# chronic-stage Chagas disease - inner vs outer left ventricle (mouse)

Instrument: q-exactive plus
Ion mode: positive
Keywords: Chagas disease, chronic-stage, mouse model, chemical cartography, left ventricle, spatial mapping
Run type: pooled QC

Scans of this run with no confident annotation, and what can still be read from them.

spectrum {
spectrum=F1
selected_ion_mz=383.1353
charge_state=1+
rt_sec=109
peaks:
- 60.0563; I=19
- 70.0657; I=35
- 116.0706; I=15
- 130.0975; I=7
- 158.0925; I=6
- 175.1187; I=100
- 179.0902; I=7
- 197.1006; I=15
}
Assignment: Small ions: 158.0925 C6H12N3O2+, 130.0975 C5H12N3O+, 116.0706 C5H10NO2+, 70.0657 C4H8N+. Commonly read as 70.0657 (proline immonium), though other structures fit.

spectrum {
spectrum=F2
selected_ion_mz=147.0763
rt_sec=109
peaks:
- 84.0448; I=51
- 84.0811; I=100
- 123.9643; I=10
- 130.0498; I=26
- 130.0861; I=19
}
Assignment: Composition C5H11N2O3+; not identified further.

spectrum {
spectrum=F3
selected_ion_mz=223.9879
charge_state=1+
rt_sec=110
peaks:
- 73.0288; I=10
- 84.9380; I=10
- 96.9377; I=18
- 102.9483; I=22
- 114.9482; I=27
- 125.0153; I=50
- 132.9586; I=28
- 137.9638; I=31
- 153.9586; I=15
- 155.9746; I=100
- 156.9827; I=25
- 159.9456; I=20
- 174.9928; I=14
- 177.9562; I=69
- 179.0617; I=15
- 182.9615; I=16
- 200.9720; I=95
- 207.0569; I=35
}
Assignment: Reads as inorganic or metal-containing ion. Estimated probability 0.80.

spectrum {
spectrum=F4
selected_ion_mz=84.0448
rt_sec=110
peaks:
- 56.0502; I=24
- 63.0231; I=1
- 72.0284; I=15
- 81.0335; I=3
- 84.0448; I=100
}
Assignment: Ion C4H6NO+, likely [M+H]+ of C4H5NO; structure open. Estimated probability 0.85.
Peaks:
- 56.0502 C3H6N+ loss of CO
- 84.0448 C4H6NO+ precursor

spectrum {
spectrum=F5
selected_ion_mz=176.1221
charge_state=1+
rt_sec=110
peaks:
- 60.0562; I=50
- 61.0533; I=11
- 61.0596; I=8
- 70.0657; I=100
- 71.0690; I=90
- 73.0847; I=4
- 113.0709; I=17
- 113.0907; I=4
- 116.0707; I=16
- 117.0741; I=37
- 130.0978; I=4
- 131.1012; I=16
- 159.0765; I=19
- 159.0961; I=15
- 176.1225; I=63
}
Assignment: Tentatively Arginine, NC(N)=NCCCC(N)C(=O)O (C6H14N4O2, [M+H]+). Likely class: Carboxylic acids and derivatives. What was isolated is the M+1 isotope of that ion. Estimated probability 0.65.

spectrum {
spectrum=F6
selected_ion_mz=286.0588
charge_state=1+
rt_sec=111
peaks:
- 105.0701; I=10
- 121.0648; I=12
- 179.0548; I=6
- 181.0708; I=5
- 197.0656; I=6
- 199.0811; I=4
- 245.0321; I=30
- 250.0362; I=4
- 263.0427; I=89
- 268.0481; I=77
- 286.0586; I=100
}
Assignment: Losses from the precursor: H2O to 268.0481. Small ions: 121.0648 C8H9O+, 105.0701 C8H9+.

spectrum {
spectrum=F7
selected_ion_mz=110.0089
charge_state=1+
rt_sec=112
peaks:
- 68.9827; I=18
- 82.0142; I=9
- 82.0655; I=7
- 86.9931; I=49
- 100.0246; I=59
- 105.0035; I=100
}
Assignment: Likely magnesium adduct ion: MgC3H4NO2+. Estimated probability 0.96.

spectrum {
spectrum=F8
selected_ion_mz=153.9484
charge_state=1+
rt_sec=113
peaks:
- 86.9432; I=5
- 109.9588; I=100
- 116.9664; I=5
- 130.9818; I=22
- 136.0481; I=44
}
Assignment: Reads as inorganic or metal-containing ion. Estimated probability 0.80.

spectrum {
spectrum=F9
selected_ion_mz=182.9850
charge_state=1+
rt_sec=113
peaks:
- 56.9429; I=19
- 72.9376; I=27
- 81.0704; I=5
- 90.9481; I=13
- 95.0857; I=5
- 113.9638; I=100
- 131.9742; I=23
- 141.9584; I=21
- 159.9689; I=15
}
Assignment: Reads as inorganic or metal-containing ion. Estimated probability 0.80.

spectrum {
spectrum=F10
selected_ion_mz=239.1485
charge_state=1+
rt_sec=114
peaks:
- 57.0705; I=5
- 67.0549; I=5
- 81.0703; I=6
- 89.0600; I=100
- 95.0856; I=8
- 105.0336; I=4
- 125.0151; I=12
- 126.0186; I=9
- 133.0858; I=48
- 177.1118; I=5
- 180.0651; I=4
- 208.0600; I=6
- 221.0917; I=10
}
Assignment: Likely pentaethylene glycol, OCCOCCOCCOCCOCCO or a close isomer (C10H22O6, [M+H]+). Likely class: Organooxygen compounds. Estimated probability 0.80.
Peaks:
- 57.0705 C4H9+ loss of C6H14O6
- 67.0549 C5H7+ loss of C5H16O6
- 81.0703 C6H9+ loss of C4H14O6
- 89.0600 C4H9O2+ loss of C6H14O4
- 95.0856 C7H11+ loss of C3H12O6
- 105.0336 C7H5O+ loss of C3H18O5
- 177.1118 C8H17O4+ loss of C2H6O2
Candidates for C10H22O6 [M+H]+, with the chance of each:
- 0.43 pentaethylene glycol, OCCOCCOCCOCCOCCO
- 0.57 none of these

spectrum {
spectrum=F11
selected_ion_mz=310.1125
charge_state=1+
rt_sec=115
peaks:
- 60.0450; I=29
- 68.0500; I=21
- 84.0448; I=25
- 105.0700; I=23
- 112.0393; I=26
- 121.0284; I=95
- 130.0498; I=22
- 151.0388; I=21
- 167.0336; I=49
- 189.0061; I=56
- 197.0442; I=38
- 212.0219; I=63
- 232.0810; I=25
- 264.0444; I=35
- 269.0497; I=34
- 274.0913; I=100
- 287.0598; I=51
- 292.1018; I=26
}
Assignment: Likely N-acetylneuraminate, CC(=O)NC1C(O)CC(O)(C(=O)O)OC1C(O)C(O)CO or a close isomer (C11H19NO9, [M+H]+). Likely class: Organooxygen compounds. Estimated probability 0.73.
Peaks:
- 60.0450 C2H6NO+
- 68.0500 C4H6N+
- 84.0448 C4H6NO+
- 105.0700 C8H9+
- 112.0393 C5H6NO2+ loss of C6H14O7
- 121.0284 C7H5O2+ loss of C4H15NO7
- 130.0498 C5H8NO3+ loss of C6H12O6
- 151.0388 C8H7O3+ loss of C3H13NO6
- 167.0336 C8H7O4+ loss of C3H13NO5
- 197.0442 C9H9O5+ loss of C2H11NO4
- 232.0810 C9H14NO6+ loss of C2H6O3
- 274.0913 C11H16NO7+ loss of 2 H2O
- 292.1018 C11H18NO8+ loss of H2O
Candidates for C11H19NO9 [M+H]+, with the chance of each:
- 0.28 N-acetylneuraminate, CC(=O)NC1C(O)CC(O)(C(=O)O)OC1C(O)C(O)CO
- 0.14 Aceneuramic acid, CC(=O)NC(C(O)CC(=O)C(=O)O)C(O)C(O)C(O)CO
- 0.08 CC(=O)NC(C(O)C(O)CO)C1OC(O)(C(=O)O)CC1O
- 0.07 CC(=O)NC1C(O)CC2(OC1C(O)C(O)CO)OC2(O)O
- 0.06 CC(=O)NC1C(O)CC(O)(C(=O)O)OC(C(O)CO)C1O
- 0.37 none of these

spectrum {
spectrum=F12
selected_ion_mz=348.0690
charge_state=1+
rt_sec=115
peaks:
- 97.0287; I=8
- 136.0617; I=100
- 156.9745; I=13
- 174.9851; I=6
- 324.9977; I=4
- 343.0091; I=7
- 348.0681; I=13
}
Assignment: Tentative composition C11H19KNO9+. This ion alone may not settle the call.

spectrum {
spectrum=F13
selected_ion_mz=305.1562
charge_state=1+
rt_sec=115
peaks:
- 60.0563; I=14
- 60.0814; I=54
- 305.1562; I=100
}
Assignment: Small ions: 60.0814 C3H10N+.

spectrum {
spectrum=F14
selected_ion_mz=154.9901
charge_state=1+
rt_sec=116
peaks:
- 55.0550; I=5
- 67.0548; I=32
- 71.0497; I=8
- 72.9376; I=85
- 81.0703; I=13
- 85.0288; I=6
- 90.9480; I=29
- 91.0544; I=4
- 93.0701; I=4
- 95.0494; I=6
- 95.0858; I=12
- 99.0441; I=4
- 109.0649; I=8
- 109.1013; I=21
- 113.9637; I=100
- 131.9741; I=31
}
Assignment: Likely iron adduct ion: FeC4H7N2O+. Estimated probability 0.95.

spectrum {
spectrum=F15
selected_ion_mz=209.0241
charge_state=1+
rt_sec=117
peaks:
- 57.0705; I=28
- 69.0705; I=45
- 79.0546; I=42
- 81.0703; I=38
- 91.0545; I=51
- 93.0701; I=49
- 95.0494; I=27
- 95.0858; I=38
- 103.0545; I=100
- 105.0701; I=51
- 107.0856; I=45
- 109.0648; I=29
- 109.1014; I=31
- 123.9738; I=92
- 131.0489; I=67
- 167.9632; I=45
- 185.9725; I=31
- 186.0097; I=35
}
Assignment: Small ions: 57.0705 C4H9+.

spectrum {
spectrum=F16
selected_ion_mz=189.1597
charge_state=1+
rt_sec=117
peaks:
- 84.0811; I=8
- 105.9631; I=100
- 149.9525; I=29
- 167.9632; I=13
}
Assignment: Tentative composition C9H21N2O2+. This scan alone may not settle the call. Some main peaks are unassigned, so the spectrum may be mixed.

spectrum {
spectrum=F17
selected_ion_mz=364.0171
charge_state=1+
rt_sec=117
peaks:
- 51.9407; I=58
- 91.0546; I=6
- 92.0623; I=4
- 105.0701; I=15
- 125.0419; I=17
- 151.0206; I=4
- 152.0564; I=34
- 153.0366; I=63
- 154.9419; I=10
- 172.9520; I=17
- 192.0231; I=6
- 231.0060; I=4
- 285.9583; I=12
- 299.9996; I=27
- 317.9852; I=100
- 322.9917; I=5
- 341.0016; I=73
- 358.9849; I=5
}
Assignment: Small ions: 105.0701 C8H9+, 91.0546 C7H7+.

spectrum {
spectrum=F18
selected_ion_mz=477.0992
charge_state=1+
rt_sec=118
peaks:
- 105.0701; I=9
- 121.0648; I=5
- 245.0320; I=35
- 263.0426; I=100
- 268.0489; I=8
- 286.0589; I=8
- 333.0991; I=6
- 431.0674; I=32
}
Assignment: Small ions: 121.0648 C8H9O+, 105.0701 C8H9+.

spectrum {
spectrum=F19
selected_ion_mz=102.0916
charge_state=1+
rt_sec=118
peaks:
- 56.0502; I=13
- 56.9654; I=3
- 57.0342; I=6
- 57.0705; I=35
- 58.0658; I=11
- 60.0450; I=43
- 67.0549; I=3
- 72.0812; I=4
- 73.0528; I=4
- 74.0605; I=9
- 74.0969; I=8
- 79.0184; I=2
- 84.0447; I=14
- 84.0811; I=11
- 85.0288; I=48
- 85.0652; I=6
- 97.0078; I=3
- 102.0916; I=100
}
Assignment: Composition C5H12NO+; not identified further. Estimated probability 1.00.
Peaks:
- 56.0502 C3H6N+ loss of C2H6O
- 57.0342 C3H5O+ loss of C2H7N
- 57.0705 C4H9+ loss of CH3NO
- 58.0658 C3H8N+ loss of C2H4O
- 60.0450 C2H6NO+ loss of C3H6
- 67.0549 C5H7+ loss of H2O + NH3
- 72.0812 C4H10N+ loss of CH2O
- 74.0605 C3H8NO+ loss of C2H4
- 74.0969 C4H12N+ loss of CO
- 84.0811 C5H10N+ loss of H2O
- 85.0652 C5H9O+ loss of NH3
- 102.0916 C5H12NO+ precursor

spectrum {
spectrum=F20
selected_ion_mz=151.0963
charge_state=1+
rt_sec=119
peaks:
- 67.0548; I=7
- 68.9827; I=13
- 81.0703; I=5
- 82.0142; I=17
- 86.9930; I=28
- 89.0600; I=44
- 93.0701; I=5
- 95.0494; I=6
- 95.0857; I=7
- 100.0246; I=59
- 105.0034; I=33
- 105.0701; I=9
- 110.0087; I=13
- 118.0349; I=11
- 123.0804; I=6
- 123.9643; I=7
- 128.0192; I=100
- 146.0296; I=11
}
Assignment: Composition C6H15O4+; not identified further. Some main peaks are unassigned, so the spectrum may be mixed.

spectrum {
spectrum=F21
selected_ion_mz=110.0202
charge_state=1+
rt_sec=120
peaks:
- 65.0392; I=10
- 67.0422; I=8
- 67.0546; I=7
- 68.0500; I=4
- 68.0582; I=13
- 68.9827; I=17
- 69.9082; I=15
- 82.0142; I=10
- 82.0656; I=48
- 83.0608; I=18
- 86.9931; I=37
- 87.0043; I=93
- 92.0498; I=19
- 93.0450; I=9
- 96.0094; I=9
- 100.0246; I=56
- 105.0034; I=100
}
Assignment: Small ions: 65.0392 C5H5+.

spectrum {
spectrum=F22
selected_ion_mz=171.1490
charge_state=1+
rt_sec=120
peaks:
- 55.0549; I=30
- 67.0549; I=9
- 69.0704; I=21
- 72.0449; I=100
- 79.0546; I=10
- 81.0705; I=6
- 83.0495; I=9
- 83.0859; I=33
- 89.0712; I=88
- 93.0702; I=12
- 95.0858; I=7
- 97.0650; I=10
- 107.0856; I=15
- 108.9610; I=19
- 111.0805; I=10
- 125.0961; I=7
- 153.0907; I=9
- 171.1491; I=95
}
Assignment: Ion C9H19N2O+, likely [M+H]+ of C9H18N2O; structure open. This scan alone may not settle the call. Estimated probability 0.88.
Peaks:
- 55.0549 C4H7+ loss of C5H12N2O
- 67.0549 C5H7+ loss of C4H12N2O
- 69.0704 C5H9+ loss of C4H10N2O
- 72.0449 C3H6NO+ loss of C6H13N
- 79.0546 C6H7+ loss of C3H12N2O
- 81.0705 C6H9+ loss of C3H10N2O
- 83.0495 C5H7O+ loss of C4H12N2
- 83.0859 C6H11+ loss of C3H8N2O
- 89.0712 C3H9N2O+ loss of C6H10
- 93.0702 C7H9+ loss of C2H10N2O
- 95.0858 C7H11+ loss of C2H8N2O
- 97.0650 C6H9O+ loss of C3H10N2
- 107.0856 C8H11+ loss of CH8N2O
- 111.0805 C7H11O+ loss of C2H8N2
- 125.0961 C8H13O+ loss of CH6N2
- 171.1491 C9H19N2O+ precursor
Candidates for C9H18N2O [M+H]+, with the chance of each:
- 0.46 3-Cyclohexyl-1,1-dimethylurea, CN(C)C(=O)NC1CCCCC1
- 0.54 none of these

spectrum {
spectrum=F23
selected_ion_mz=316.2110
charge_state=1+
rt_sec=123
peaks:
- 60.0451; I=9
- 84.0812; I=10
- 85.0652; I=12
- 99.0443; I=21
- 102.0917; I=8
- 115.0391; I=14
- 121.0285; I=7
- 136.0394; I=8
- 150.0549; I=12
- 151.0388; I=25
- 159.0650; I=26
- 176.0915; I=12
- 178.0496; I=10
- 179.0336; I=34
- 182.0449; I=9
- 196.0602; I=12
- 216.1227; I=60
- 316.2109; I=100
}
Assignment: Ion C16H30NO5+, likely [M+H]+ of C16H29NO5; structure open. Estimated probability 0.79.
Peaks:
- 60.0451 C2H6NO+
- 84.0812 C5H10N+
- 85.0652 C5H9O+
- 99.0443 C5H7O2+
- 102.0917 C5H12NO+
- 115.0391 C5H7O3+
- 121.0285 C7H5O2+ loss of C9H25NO3
- 136.0394 C7H6NO2+ loss of C9H24O3
- 150.0549 C8H8NO2+ loss of C8H22O3
- 151.0388 C8H7O3+ loss of C8H23NO2
- 159.0650 C7H11O4+ loss of C9H19NO
- 176.0915 C7H14NO4+ loss of C9H16O
- 216.1227 C10H18NO4+ loss of C6H12O
- 316.2109 C16H30NO5+ precursor
Candidates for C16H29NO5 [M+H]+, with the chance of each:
- 0.39 COC(=O)CCC(=O)OCCN1C(C)(C)CC(O)CC1(C)C
- 0.15 C=C(CC(=O)OC)OOCCN1C(C)(C)CC(O)CC1(C)C
- 0.03 COC(=O)CCC(=O)OCCN1C(C)(C)CCC(O)C1(C)C
- 0.43 none of these

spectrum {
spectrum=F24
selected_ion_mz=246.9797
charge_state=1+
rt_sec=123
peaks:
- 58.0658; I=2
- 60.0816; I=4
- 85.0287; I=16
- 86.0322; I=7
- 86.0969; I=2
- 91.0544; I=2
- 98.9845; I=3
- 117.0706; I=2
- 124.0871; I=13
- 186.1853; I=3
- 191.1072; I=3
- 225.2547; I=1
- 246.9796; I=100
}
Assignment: Not annotated.

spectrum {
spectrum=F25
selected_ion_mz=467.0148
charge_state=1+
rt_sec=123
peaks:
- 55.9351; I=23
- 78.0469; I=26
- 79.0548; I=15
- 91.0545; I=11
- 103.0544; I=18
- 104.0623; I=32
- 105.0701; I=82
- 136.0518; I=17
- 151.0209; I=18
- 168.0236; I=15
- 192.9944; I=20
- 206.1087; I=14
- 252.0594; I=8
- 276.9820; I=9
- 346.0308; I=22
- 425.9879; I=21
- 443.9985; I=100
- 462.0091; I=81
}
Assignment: Likely iron adduct ion: FeC17H17NO11+. Estimated probability 0.57.
